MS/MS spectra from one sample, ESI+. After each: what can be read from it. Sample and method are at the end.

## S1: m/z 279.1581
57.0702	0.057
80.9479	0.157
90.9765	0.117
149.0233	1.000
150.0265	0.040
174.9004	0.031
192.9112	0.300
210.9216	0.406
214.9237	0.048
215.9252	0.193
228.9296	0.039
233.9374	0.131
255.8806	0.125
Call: Likely formula C16H22O4 ([M+H]+, ion C16H23O4+). Much of the strong signal is not assigned to this ion. It comes off at 483 s.

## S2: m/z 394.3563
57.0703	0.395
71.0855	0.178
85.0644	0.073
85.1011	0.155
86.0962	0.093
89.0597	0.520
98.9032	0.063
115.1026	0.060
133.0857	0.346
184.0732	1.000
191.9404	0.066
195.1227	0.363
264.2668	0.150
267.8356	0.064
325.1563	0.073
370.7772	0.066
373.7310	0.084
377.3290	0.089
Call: Not annotated. It comes off at 489 s.

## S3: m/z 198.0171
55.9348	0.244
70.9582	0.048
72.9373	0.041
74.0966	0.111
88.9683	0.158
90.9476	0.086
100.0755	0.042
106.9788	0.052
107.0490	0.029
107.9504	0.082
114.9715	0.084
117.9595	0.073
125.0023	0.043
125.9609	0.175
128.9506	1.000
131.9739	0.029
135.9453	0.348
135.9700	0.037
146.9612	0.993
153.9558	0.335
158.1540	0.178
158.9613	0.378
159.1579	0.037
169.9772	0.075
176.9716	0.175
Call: Likely inorganic or metal-containing ion. (p = 0.80). It comes off at 546 s.

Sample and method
Mass spectrometer: Q Exactive
This injection: run type: blank; method: Kinetex 1.3 um C18
Data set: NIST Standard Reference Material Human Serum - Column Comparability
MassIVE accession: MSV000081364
